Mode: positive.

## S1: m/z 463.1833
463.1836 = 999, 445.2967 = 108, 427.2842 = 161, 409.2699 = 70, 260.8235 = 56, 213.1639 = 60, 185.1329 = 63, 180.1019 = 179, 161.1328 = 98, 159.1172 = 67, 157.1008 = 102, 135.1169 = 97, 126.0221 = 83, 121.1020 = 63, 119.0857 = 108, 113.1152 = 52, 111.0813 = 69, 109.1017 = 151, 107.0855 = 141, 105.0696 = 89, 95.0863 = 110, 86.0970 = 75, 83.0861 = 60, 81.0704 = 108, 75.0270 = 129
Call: Best ion formula, uncertain: C24H28N2NaO6+. This scan alone may not settle the call. Retention time: 3.8 min.
Peak assignments: 81.0704 = C6H9+; 83.0861 = C6H11+; 86.0970 = C5H12N+; 95.0863 = C7H11+; 105.0696 = C8H9+; 107.0855 = C8H11+; 109.1017 = C8H13+; 111.0813 = C7H11O+; 119.0857 = C9H11+; 121.1020 = C9H13+; 135.1169 = C10H15+; 157.1008 = C12H13+; 159.1172 = C12H15+; 161.1328 = C12H17+; 180.1019 = C10H14NO2+; 185.1329 = C14H17+; 213.1639 = C16H21+; 463.1836 = precursor

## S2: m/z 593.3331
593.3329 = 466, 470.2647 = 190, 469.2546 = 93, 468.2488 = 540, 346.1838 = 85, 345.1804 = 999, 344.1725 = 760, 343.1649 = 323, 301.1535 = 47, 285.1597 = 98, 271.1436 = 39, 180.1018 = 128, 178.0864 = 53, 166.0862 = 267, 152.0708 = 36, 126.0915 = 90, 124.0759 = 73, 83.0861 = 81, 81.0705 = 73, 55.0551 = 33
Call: [M+H]+ of C33H44N4O6; best candidate, uncertain: Urobilinogen, CCC1=C(C)C(Cc2[nH]c(Cc3[nH]c(CC4NC(=O)C(C)=C4CC)c(C)c3CCC(=O)O)c(CCC(=O)O)c2C)NC1=O. Likely class: Tetrapyrroles and derivatives. Retention time: 3.8 min.
Chance of each structure for C33H44N4O6 [M+H]+: 0.53 Urobilinogen, CCC1=C(C)C(Cc2[nH]c(Cc3[nH]c(CC4NC(=O)C(C)=C4CC)c(C)c3CCC(=O)O)c(CCC(=O)O)c2C)NC1=O; 0.47 other
Peak assignments: 81.0705 = C6H9+; 83.0861 = C6H11+; 124.0759 = C7H10NO+; 126.0915 = C7H12NO+; 166.0862 = C9H12NO2+; 178.0864 = C10H12NO2+; 180.1018 = C10H14NO2+; 285.1597 = C17H21N2O2+; 343.1649 = C19H23N2O4+; 344.1725 = C19H24N2O4+•; 345.1804 = C19H25N2O4+; 468.2488 = C26H34N3O5+; 470.2647 = C26H36N3O5+; 593.3329 = precursor

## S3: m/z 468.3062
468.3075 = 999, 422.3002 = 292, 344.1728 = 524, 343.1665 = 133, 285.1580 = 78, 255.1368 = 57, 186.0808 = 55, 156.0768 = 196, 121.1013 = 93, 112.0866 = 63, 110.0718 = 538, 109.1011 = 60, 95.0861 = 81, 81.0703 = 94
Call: Ion formula C24H42N3O6+; adduct and structure open. This scan alone may not settle the call. Retention time: 3.8 min.
Chance of each structure for C24H41N3O6 [M+H]+: 0.08 O=C(O)CCCCCCCCCCCCCCCC(O)C(=O)NC(Cc1cnc[nH]1)C(=O)O (in silico); 0.04 CCCCCCCCC1OOC(CCCCCCCC(=O)NC(Cc2cnc[nH]2)C(=O)O)O1 (in silico); 0.88 other
Peak assignments: 81.0703 = C6H9+; 95.0861 = C7H11+; 109.1011 = C8H13+; 110.0718 = C5H8N3+; 112.0866 = C5H10N3+; 121.1013 = C9H13+; 156.0768 = C6H10N3O2+; 255.1368 = C15H17N3O+•; 285.1580 = C14H23NO5+•; 422.3002 = C23H40N3O4+ loss of CH2O2; 468.3075 = precursor

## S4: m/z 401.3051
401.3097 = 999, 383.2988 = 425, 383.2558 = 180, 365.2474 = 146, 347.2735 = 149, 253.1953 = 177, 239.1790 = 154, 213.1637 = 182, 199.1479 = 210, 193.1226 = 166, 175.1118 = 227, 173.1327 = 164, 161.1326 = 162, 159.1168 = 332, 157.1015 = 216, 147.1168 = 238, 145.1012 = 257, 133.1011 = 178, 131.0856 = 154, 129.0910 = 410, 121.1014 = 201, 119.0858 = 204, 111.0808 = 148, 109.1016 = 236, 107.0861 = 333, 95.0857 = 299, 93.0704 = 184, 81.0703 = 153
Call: Mass differences fit 3 H2O to 347.2735. Small ions: 173.1327 C13H17+, 161.1326 C12H17+, 159.1168 C12H15+, 157.1015 C12H13+, 147.1168 C11H15+, 145.1012 C11H13+, 133.1011 C10H13+, 131.0856 C10H11+, 129.0910 C7H13O2+, 121.1014 C9H13+, 119.0858 C9H11+, 111.0808 C7H11O+, 109.1016 C8H13+, 107.0861 C8H11+, 95.0857 C7H11+, 93.0704 C7H9+, 81.0703 C6H9+. No confident formula. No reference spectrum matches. Retention time: 3.8 min.

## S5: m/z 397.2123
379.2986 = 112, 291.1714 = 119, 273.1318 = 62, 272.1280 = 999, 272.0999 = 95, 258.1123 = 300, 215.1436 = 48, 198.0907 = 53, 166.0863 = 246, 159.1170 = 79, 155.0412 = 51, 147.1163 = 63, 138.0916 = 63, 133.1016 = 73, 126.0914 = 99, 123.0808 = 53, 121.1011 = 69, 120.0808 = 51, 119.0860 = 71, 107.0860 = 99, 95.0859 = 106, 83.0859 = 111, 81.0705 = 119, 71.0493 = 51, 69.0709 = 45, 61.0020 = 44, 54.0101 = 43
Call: Candidate ion formulas, none certain: C23H29N2O4+ (80% of fragment height). Top candidate: [M+H]+ of C23H28N2O4. Under C23H29N2O4+: fragment formulas: 291.1714 C16H23N2O3+, 272.1280 C16H18NO3+, 258.1123 C15H16NO3+, 215.1436 C15H19O+, 198.0907 C13H12NO+, 166.0863 C9H12NO2+, 159.1170 C12H15+, 147.1163 C11H15+, 138.0916 C8H12NO+, 133.1016 C10H13+, 126.0914 C7H12NO+, 123.0808 C8H11O+, 121.1011 C9H13+, 120.0808 C8H10N+, 119.0860 C9H11+, 107.0860 C8H11+, 95.0859 C7H11+, 83.0859 C6H11+, 81.0705 C6H9+, 71.0493 C4H7O+, 69.0709 C5H9+. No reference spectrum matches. Retention time: 3.9 min.

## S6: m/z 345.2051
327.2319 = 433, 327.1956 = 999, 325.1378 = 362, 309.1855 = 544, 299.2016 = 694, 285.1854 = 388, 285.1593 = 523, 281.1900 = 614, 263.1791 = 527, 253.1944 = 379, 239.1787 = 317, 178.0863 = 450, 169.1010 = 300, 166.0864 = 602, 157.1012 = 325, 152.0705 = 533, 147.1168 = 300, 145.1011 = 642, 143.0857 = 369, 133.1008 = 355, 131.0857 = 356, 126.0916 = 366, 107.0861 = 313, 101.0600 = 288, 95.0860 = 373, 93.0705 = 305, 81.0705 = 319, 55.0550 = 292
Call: Best ion formula, uncertain: C21H29O4+. Retention time: 3.9 min.
Peak assignments: 55.0550 = C4H7+; 81.0705 = C6H9+; 93.0705 = C7H9+; 95.0860 = C7H11+; 101.0600 = C5H9O2+; 107.0861 = C8H11+; 131.0857 = C10H11+; 133.1008 = C10H13+; 143.0857 = C11H11+; 145.1011 = C11H13+; 147.1168 = C11H15+; 157.1012 = C12H13+; 169.1010 = C13H13+; 239.1787 = C18H23+; 253.1944 = C19H25+ loss of C2H4O4; 263.1791 = C20H23+ loss of CH6O4; 281.1900 = C20H25O+ loss of CH2O2 + H2O; 285.1854 = C19H25O2+ loss of C2H4O2; 299.2016 = C20H27O2+ loss of CH2O2; 309.1855 = C21H25O2+ loss of 2 H2O; 327.1956 = C21H27O3+ loss of H2O

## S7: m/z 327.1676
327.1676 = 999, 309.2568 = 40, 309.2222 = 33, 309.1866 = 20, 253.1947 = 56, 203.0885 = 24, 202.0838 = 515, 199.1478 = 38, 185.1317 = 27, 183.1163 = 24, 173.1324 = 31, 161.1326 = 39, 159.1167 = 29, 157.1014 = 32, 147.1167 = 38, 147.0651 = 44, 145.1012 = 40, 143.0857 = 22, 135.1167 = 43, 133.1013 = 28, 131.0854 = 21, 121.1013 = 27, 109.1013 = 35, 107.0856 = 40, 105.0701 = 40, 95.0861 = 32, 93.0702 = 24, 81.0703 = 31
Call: Best ion formula, uncertain: C17H24N2NaO3+. This scan alone may not settle the call. Retention time: 3.9 min.
Peak assignments: 81.0703 = C6H9+; 93.0702 = C7H9+; 95.0861 = C7H11+; 105.0701 = C8H9+; 107.0856 = C8H11+; 109.1013 = C8H13+; 121.1013 = C9H13+; 131.0854 = C10H11+; 133.1013 = C10H13+; 135.1167 = C10H15+; 143.0857 = C11H11+; 145.1012 = C11H13+; 147.1167 = C11H15+; 157.1014 = C12H13+; 159.1167 = C12H15+; 161.1326 = C12H17+; 173.1324 = C13H17+; 183.1163 = C14H15+; 185.1317 = C14H17+; 199.1478 = C15H19+; 202.0838 = C10H13NNaO2+; 327.1676 = precursor

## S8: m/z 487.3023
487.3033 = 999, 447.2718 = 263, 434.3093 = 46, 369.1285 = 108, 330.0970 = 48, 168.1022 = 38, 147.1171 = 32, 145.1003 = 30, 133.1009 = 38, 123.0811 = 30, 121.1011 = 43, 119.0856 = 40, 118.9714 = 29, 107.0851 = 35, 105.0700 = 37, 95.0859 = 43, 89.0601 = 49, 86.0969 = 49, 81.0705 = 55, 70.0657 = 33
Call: Small ions: 147.1171 C11H15+, 133.1009 C10H13+, 123.0811 C8H11O+, 121.1011 C9H13+, 119.0856 C9H11+, 107.0851 C8H11+, 105.0700 C8H9+, 95.0859 C7H11+, 89.0601 C4H9O2+, 86.0969 C5H12N+, 81.0705 C6H9+, 70.0657 C4H8N+. Possible markers: 89.0601 (polyethylene glycol unit), 86.0969 (leucine or isoleucine immonium). No confident formula. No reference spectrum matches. Retention time: 3.9 min.

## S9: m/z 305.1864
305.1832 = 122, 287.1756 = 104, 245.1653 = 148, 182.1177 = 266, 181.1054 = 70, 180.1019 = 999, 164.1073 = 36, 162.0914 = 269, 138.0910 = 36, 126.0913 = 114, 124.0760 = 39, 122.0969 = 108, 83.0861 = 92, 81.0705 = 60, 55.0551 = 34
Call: Best ion formula, uncertain: C17H25N2O3+. This ion alone may not settle the call. Retention time: 3.9 min.
Peak assignments: 81.0705 = C6H9+; 83.0861 = C6H11+; 122.0969 = C8H12N+; 126.0913 = C7H12NO+; 162.0914 = C10H12NO+; 180.1019 = C10H14NO2+; 182.1177 = C10H16NO2+; 245.1653 = C15H21N2O+ loss of C2H4O2; 287.1756 = C17H23N2O2+ loss of H2O; 305.1832 = precursor

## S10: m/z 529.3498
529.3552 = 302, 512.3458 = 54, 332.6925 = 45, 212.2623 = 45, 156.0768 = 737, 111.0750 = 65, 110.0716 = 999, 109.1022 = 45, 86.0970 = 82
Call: Small ions: 156.0768 C6H10N3O2+, 110.0716 C5H8N3+, 86.0970 C5H12N+. Possible markers: 110.0716 (histidine immonium). No confident formula. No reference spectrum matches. Retention time: 4.0 min.

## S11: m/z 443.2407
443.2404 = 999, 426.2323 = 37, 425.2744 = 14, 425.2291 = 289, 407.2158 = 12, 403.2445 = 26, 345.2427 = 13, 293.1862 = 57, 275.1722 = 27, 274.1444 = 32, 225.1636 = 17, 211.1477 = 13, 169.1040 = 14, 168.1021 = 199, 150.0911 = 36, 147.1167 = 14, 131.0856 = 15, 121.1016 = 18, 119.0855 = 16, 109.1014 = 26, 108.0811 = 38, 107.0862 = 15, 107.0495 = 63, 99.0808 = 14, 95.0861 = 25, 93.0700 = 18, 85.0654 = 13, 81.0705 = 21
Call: C24H36NaO6+; most likely C24H36O6 as [M+Na]+. No structure assigned. Retention time: 4.0 min.

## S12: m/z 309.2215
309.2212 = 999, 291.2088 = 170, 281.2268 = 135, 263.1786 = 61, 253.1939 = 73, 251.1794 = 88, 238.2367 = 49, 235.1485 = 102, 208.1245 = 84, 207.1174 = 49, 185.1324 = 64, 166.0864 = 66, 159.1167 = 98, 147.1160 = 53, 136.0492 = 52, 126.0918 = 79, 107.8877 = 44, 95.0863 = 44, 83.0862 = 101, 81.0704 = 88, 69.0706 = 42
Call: Best ion formula, uncertain: C22H29O+. This scan alone may not settle the call. Retention time: 4.0 min.
Peak assignments: 69.0706 = C5H9+; 81.0704 = C6H9+; 83.0862 = C6H11+; 95.0863 = C7H11+; 159.1167 = C12H15+; 185.1324 = C14H17+; 207.1174 = C16H15+; 208.1245 = C16H16+•; 235.1485 = C18H19+ loss of C4H10O; 251.1794 = C19H23+ loss of C3H6O; 263.1786 = C20H23+ loss of C2H6O; 281.2268 = C21H29+ loss of CO; 309.2212 = precursor

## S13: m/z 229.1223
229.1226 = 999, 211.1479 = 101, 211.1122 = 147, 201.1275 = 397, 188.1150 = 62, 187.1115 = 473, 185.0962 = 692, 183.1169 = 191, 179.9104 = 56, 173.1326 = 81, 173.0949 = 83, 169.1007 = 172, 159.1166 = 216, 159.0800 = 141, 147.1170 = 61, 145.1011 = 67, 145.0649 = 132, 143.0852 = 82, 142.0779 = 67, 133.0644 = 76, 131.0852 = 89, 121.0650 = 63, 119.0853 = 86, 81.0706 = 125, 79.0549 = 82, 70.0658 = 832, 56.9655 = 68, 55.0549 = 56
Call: Mass differences fit CO to 201.1275, C2H2O to 187.1115, CH2O2 to 183.1169, C2H4O2 to 169.1007. Small ions: 173.1326 C13H17+, 169.1007 C13H13+, 159.1166 C12H15+, 147.1170 C11H15+, 145.1011 C11H13+, 143.0852 C11H11+, 131.0852 C10H11+, 121.0650 C8H9O+, 119.0853 C9H11+. No confident formula. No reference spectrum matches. Retention time: 4.0 min.

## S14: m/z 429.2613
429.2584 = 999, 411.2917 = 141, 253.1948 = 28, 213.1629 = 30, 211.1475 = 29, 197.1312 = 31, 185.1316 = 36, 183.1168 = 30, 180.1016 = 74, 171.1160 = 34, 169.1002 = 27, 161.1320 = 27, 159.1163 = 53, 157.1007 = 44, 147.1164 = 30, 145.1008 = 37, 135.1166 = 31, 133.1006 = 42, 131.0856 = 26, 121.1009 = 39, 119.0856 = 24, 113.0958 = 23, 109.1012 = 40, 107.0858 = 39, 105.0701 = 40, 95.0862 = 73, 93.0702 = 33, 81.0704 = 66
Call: Small ions: 161.1320 C12H17+, 157.1007 C12H13+, 147.1164 C11H15+, 145.1008 C11H13+, 135.1166 C10H15+, 131.0856 C10H11+, 121.1009 C9H13+, 119.0856 C9H11+, 113.0958 C7H13O+, 109.1012 C8H13+, 107.0858 C8H11+, 105.0701 C8H9+, 95.0862 C7H11+, 93.0702 C7H9+, 81.0704 C6H9+. No confident formula. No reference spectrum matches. Retention time: 4.0 min.

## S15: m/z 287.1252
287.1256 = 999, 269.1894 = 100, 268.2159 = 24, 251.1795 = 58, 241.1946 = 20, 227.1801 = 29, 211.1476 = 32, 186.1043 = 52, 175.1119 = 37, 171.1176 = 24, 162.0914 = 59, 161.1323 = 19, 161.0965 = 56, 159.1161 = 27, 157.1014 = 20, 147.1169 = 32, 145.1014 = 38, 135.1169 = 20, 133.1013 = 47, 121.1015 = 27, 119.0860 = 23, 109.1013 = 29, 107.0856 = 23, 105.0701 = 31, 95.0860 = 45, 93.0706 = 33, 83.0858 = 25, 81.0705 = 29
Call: C15H20NaO4+; most likely C15H20O4 as [M+Na]+. No structure assigned. Retention time: 4.0 min.
Peak assignments: 81.0705 = C6H9+; 83.0858 = C6H11+; 93.0706 = C7H9+; 95.0860 = C7H11+; 105.0701 = C8H9+; 107.0856 = C8H11+; 109.1013 = C8H13+; 119.0860 = C9H11+; 121.1015 = C9H13+; 133.1013 = C10H13+; 135.1169 = C10H15+; 145.1014 = C11H13+; 147.1169 = C11H15+; 157.1014 = C12H13+; 159.1161 = C12H15+; 161.0965 = C11H13O+; 161.1323 = C12H17+; 171.1176 = C13H15+; 175.1119 = C12H15O+; 186.1043 = C13H14O+•; 287.1256 = precursor

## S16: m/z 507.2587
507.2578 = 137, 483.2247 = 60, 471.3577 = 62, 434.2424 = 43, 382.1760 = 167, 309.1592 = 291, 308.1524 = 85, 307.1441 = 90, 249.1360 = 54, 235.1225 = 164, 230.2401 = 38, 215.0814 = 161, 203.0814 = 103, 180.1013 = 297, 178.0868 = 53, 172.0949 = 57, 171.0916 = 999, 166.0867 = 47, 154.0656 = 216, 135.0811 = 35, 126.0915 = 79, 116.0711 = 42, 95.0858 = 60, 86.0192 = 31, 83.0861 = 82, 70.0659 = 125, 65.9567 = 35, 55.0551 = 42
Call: Best ion formula, uncertain: C28H35N4O5+. Retention time: 4.0 min.
Peak assignments: 55.0551 = C4H7+; 70.0659 = C4H8N+; 83.0861 = C6H11+; 95.0858 = C7H11+; 116.0711 = C5H10NO2+; 126.0915 = C7H12NO+; 154.0656 = C11H8N+; 166.0867 = C9H12NO2+; 171.0916 = C11H11N2+; 178.0868 = C10H12NO2+; 180.1013 = C10H14NO2+; 203.0814 = C11H11N2O2+; 215.0814 = C12H11N2O2+; 235.1225 = C16H15N2+; 307.1441 = C19H19N2O2+; 309.1592 = C19H21N2O2+; 382.1760 = C21H24N3O4+; 507.2578 = precursor

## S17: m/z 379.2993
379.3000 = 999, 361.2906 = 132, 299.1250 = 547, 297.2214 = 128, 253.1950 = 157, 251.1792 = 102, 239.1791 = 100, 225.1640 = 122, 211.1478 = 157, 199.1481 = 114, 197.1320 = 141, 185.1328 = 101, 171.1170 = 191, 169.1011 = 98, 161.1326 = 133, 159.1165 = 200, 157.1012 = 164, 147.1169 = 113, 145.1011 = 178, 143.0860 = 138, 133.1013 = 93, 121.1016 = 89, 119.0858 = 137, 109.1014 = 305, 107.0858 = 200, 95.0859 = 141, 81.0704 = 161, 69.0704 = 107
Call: Ion formula C27H39O+; adduct and structure open. Likely class: Steroids and steroid derivatives. Retention time: 4.0 min.
Peak assignments: 69.0704 = C5H9+; 81.0704 = C6H9+; 95.0859 = C7H11+; 107.0858 = C8H11+; 109.1014 = C8H13+; 119.0858 = C9H11+; 121.1016 = C9H13+; 133.1013 = C10H13+; 143.0860 = C11H11+; 145.1011 = C11H13+; 147.1169 = C11H15+; 157.1012 = C12H13+; 159.1165 = C12H15+; 161.1326 = C12H17+; 169.1011 = C13H13+; 171.1170 = C13H15+; 185.1328 = C14H17+; 197.1320 = C15H17+; 199.1481 = C15H19+; 211.1478 = C16H19+; 225.1640 = C17H21+; 239.1791 = C18H23+; 251.1792 = C19H23+; 253.1950 = C19H25+; 297.2214 = C21H29O+ loss of C6H10; 361.2906 = C27H37+ loss of H2O; 379.3000 = precursor

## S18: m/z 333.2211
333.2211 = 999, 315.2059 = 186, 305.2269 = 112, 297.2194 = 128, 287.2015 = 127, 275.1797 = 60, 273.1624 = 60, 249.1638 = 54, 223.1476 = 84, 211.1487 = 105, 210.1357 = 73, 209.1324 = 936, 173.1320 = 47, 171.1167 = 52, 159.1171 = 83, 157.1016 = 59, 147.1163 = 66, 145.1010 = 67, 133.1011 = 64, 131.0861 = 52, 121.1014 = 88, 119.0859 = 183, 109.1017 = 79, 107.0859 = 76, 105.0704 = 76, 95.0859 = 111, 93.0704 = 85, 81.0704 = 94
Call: Best ion formula, uncertain: C24H29O+. Possibly formed in the source. Retention time: 4.0 min.
Peak assignments: 81.0704 = C6H9+; 93.0704 = C7H9+; 95.0859 = C7H11+; 105.0704 = C8H9+; 107.0859 = C8H11+; 109.1017 = C8H13+; 119.0859 = C9H11+; 121.1014 = C9H13+; 131.0861 = C10H11+; 133.1011 = C10H13+; 145.1010 = C11H13+; 147.1163 = C11H15+; 157.1016 = C12H13+; 159.1171 = C12H15+; 171.1167 = C13H15+; 173.1320 = C13H17+; 209.1324 = C16H17+; 211.1487 = C16H19+; 223.1476 = C17H19+; 249.1638 = C19H21+ loss of C5H8O; 275.1797 = C21H23+ loss of C3H6O; 305.2269 = C23H29+ loss of CO; 333.2211 = precursor

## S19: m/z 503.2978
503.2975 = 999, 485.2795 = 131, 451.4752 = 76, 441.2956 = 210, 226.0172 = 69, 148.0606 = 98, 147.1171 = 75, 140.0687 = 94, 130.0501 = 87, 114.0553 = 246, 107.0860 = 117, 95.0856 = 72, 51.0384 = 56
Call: Ion formula C27H44NaO7+; adduct and structure open. This scan alone may not settle the call. Retention time: 4.0 min.

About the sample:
Sample origin: Rattus norvegicus
Mass spectrometer: Q Exactive
Treatment: control diet
Method: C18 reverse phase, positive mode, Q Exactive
Strain: Sprague Dawley
Latitude and longitude as deposited: 42.06 N, 87.67 W
Material: feces
Time: time point 3
Sleep: sleep deprivation
Extract: methanol-water methanol-water (1:1)
Title: ONR Primary - Stool and Plasma
